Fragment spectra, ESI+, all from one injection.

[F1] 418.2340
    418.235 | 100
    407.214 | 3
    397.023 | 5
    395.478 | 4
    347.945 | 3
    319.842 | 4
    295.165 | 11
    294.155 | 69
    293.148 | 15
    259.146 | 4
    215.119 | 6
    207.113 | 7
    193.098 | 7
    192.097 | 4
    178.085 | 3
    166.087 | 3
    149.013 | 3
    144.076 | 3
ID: Best ion formula, uncertain: C23H28N7O+. A better scan would help confirm this. Retention 2.8 min.

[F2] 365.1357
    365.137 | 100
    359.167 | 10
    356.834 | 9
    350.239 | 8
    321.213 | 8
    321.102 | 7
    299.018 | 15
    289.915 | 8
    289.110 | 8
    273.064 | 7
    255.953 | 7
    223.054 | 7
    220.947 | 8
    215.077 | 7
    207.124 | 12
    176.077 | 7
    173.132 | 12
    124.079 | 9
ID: Ion formula C20H22NaO5+; adduct and structure open. Another ion of the same compound would help confirm this. Retention 2.8 min.

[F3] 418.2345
    418.234 | 100 <C23H28N7O+ precursor>
    416.222 | 1
    296.161 | 1
    295.164 | 9
    294.158 | 42
    293.149 | 12 <C16H17N6+>
    207.114 | 4
    193.098 | 6
    166.087 | 3
ID: Best ion formula, uncertain: C23H28N7O+. A better scan would help confirm this. (p = 0.70). Retention 2.9 min.
Chance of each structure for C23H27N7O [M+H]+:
O=C1NCC2(CCCC2)n2c1cc1cnc(Nc3ccc(N4CCCCC4)cn3)nc12 (0.13)
[C-]#[N+]c1c(C2CCNCC2)cc(Nc2cc(C)[nH]n2)nc1NCCOc1ccccc1 (0.05)
not listed (0.82)

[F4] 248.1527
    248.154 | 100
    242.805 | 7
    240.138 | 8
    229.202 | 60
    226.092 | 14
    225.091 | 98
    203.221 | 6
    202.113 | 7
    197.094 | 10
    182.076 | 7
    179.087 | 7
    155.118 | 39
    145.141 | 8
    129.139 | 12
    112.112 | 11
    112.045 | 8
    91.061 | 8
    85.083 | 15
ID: Small ions: 129.139 C7H17N2+, 112.112 C7H14N+. Retention 2.3 min.

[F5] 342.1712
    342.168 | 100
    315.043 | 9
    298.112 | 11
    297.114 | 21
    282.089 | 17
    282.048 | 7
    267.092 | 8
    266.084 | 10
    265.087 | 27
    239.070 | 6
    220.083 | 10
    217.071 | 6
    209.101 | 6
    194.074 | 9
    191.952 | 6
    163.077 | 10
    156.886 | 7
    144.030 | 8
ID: Ion formula C20H24NO4+; adduct and structure open. Retention 2.4 min.

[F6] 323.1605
    183.086 | 12
    182.080 | 100 <C9H12NO3+>
    164.070 | 47 <C9H10NO2+>
    136.077 | 14 <C8H10NO+>
    124.077 | 26 <C7H10NO+>
ID: Best ion formula, uncertain: C16H23N2O5+. (p = 0.51). Retention 2.6 min.

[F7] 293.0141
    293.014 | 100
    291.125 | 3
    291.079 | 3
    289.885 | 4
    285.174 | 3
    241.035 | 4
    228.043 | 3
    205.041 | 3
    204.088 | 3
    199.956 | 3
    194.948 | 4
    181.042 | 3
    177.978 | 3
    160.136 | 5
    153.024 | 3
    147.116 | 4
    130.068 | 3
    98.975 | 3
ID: Best ion formula, uncertain: C9H10N4NaO2S2+. A better scan would help confirm this. Retention 2.2 min.

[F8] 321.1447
    304.140 | 23
    303.132 | 57 <C16H19N2O4+>
    301.124 | 11
    286.136 | 20
    285.123 | 100 <C16H17N2O3+>
    258.142 | 11
    258.118 | 14
    258.091 | 12
    257.125 | 19
    243.115 | 14
    240.100 | 9 <C15H14NO2+>
    228.085 | 11 <C10H14NO5+>
    223.089 | 10
    215.078 | 12
    214.114 | 14
    162.108 | 9
    134.060 | 13 <C8H8NO+>
    124.079 | 10
ID: Best ion formula, uncertain: C16H21N2O5+. (p = 0.56). Retention 3.0 min.
Chance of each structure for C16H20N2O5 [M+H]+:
5-(3-carboxypropanoylamino)-2-piperidin-1-ylbenzoic acid, O=C(O)CCC(=O)Nc1ccc(N2CCCCC2)c(C(=O)O)c1 (0.19)
Cc1ncc(CO)c(Cc2nc(C)c(O)c(CO)c2CO)c1O (0.05)
not listed (0.76)

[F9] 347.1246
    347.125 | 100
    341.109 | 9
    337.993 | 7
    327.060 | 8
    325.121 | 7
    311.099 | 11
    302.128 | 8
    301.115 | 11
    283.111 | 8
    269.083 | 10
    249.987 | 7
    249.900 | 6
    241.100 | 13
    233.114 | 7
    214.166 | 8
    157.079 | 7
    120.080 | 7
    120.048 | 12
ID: Best ion formula, uncertain: C17H19N2O6+. Retention 2.7 min.

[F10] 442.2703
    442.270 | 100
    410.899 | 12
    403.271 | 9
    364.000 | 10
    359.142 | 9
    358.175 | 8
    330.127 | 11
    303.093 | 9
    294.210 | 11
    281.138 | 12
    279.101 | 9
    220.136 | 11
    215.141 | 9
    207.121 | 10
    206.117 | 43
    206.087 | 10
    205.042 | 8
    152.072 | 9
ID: Best ion formula, uncertain: C25H36N3O4+. A better scan would help confirm this. Retention 2.6 min.

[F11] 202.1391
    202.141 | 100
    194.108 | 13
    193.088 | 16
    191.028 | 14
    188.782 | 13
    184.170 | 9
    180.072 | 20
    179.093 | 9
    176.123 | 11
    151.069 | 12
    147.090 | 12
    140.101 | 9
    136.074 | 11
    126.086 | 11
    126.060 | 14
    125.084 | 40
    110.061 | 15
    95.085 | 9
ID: Unassigned. Retention 2.6 min.

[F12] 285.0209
    285.020 | 54 <C10H10ClN4O2S+ precursor>
    267.163 | 10
    249.144 | 4
    219.135 | 3
    157.021 | 6
    156.011 | 100 <C6H6NO2S+>
    130.018 | 5
    120.050 | 3
    108.044 | 26 <C6H6NO+>
    92.049 | 16 <C6H6N+>
ID: [M+H]+ of C10H9ClN4O2S; best candidate, uncertain: Sulfachloropyridazine, Nc1ccc(S(=O)(=O)Nc2ccc(Cl)nn2)cc1. Likely class: Benzene and substituted derivatives. A better scan would help confirm this. (p = 0.52). Retention 2.5 min.
Chance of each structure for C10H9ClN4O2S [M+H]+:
Sulfachloropyridazine, Nc1ccc(S(=O)(=O)Nc2ccc(Cl)nn2)cc1 (0.52)
Sulfaclozine, Nc1ccc(S(=O)(=O)Nc2cncc(Cl)n2)cc1 (0.34)
sulfachlorpyrazine, Nc1ccc(S(=O)(=O)Nc2cnc(Cl)cn2)cc1 (0.03)
not listed (0.11)

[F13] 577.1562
    577.158 | 100 <C27H29O14+ precursor>
    561.149 | 28
    560.147 | 47
    559.148 | 99 <C27H27O13+>
    515.125 | 23
    497.113 | 41
    457.114 | 57 <C23H21O10+>
    439.102 | 46 <C23H19O9+>
    396.084 | 26
    395.083 | 24 <C14H19O13+>
    377.071 | 43 <C14H17O12+>
    353.062 | 31
    337.069 | 63 <C19H13O6+>
    325.076 | 53 <C11H17O11+>
    311.056 | 25 <C17H11O6+>
    310.083 | 23
    307.060 | 41 <C18H11O5+>
    295.060 | 57 <C17H11O5+>
ID: Best ion formula, uncertain: C27H29O14+. Likely class: Flavonoids. (p = 0.84). Retention 2.7 min.

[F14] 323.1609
    183.085 | 11
    182.081 | 100 <C9H12NO3+>
    165.076 | 6
    164.070 | 60 <C9H10NO2+>
    136.075 | 16 <C8H10NO+>
    124.076 | 21 <C7H10NO+>
ID: Best ion formula, uncertain: C16H23N2O5+. (p = 0.51). Retention 2.6 min.

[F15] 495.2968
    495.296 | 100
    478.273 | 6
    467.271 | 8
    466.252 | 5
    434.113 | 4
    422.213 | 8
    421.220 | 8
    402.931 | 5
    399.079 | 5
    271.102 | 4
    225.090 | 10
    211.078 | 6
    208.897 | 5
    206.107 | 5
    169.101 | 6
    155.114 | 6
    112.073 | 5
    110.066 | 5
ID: Ion formula C28H39N4O4+; adduct and structure open. A better scan would help confirm this. Retention 2.3 min.

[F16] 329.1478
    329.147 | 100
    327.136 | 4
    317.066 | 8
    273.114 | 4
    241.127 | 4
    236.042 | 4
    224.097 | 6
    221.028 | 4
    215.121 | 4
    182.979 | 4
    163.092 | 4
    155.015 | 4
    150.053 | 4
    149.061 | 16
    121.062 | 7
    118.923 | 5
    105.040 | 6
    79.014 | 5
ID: Best ion formula, uncertain: C18H21N2O4+. A better scan would help confirm this. Retention 2.8 min.

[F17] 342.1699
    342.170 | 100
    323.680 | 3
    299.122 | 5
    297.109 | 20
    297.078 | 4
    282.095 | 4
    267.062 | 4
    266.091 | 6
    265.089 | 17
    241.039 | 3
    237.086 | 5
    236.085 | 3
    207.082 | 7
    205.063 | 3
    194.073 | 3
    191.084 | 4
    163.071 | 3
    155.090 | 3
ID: Ion formula C20H24NO4+; adduct and structure open. Retention 2.4 min.

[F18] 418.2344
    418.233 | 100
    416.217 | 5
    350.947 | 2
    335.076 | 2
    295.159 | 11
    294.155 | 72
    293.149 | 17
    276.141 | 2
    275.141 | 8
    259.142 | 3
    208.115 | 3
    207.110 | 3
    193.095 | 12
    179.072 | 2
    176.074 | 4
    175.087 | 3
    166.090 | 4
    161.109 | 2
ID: Best ion formula, uncertain: C23H28N7O+. A better scan would help confirm this. Retention 2.9 min.

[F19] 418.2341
    418.233 | 100 <C23H28N7O+ precursor>
    416.218 | 3
    295.160 | 8
    294.157 | 52
    293.151 | 14 <C16H17N6+>
    276.148 | 3 <C18H18N3+>
    275.137 | 2
    215.118 | 2 <C13H15N2O+>
    207.114 | 3
    194.096 | 2
    193.096 | 7
    175.087 | 2
    166.087 | 2
    147.092 | 3 <C9H11N2+>
ID: Best ion formula, uncertain: C23H28N7O+. A better scan would help confirm this. (p = 0.73). Retention 3.0 min.
Chance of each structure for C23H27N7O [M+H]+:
O=C1NCC2(CCCC2)n2c1cc1cnc(Nc3ccc(N4CCCCC4)cn3)nc12 (0.13)
[C-]#[N+]c1c(C2CCNCC2)cc(Nc2cc(C)[nH]n2)nc1NCCOc1ccccc1 (0.05)
not listed (0.82)

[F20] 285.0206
    285.022 | 45 <C10H10ClN4O2S+ precursor>
    158.008 | 4
    157.016 | 7
    156.011 | 100 <C6H6NO2S+ (piece *S(=O)(=O)c1ccc(N)cc1)>
    108.046 | 15
    92.050 | 19 <C6H6N+ (piece *c1ccc(N)cc1)>
    85.102 | 4
ID: [M+H]+ of C10H9ClN4O2S, probably Sulfachloropyridazine, Nc1ccc(S(=O)(=O)Nc2ccc(Cl)nn2)cc1. Likely class: Benzene and substituted derivatives. (p = 0.88). Retention 2.5 min.
Chance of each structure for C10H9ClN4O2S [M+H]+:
Sulfachloropyridazine, Nc1ccc(S(=O)(=O)Nc2ccc(Cl)nn2)cc1 (0.88)
Sulfaclozine, Nc1ccc(S(=O)(=O)Nc2cncc(Cl)n2)cc1 (0.04)
not listed (0.08)

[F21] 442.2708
    442.272 | 100 <C25H36N3O4+ precursor>
    425.262 | 6
    405.191 | 4
    394.687 | 5
    394.002 | 6
    386.362 | 5
    382.712 | 4
    380.757 | 5
    331.306 | 4
    320.047 | 4
    294.224 | 8 <C21H28N+>
    277.032 | 5
    276.206 | 12 <C16H26N3O+>
    207.132 | 8
    206.119 | 47 <C12H16NO2+>
    205.131 | 13
    197.085 | 4
    159.073 | 5
ID: Best ion formula, uncertain: C25H36N3O4+. A better scan would help confirm this. (p = 0.78). Retention 2.6 min.

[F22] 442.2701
    442.270 | 100
    440.267 | 3
    431.780 | 4
    426.252 | 3
    425.242 | 4 <C25H33N2O4+>
    418.085 | 4
    397.217 | 4
    384.063 | 4
    355.705 | 3
    294.227 | 5
    277.197 | 4 <C21H25+>
    276.209 | 7
    240.103 | 4 <C15H14NO2+>
    220.123 | 3
    206.118 | 39 <C12H16NO2+>
    205.133 | 9 <C12H17N2O+>
    198.967 | 3
    187.145 | 3 <C9H19N2O2+>
ID: Best ion formula, uncertain: C25H36N3O4+. (p = 0.55). Retention 2.6 min.

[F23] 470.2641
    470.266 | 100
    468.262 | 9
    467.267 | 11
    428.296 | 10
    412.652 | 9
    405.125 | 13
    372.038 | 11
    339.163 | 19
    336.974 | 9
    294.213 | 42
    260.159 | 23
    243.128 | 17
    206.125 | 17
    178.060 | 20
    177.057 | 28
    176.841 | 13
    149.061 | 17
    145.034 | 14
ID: Best ion formula, uncertain: C26H36N3O5+. A better scan would help confirm this. Retention 2.8 min.

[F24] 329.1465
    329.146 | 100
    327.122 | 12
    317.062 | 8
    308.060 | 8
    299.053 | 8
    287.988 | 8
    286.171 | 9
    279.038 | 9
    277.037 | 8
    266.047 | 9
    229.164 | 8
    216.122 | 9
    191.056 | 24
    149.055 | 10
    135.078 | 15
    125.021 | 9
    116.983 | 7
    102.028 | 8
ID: Best ion formula, uncertain: C16H22N2NaO4+. Another ion of the same compound would help confirm this. Retention 2.8 min.

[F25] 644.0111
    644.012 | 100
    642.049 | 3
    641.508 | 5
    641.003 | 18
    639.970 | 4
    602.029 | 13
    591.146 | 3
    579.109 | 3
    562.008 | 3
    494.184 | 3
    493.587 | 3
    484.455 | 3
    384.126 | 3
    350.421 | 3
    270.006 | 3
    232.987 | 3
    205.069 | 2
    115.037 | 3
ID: Unknown. Retention 2.7 min.

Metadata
Organism: Homo sapiens
MS platform: impact
Sample: clinical group: healthy; material: feces; extract: ethanol-water (9:1); method: C18 reverse phase, ESI positive, Maxis Impact HD; time: day 24
Study: Malawi Legume Study
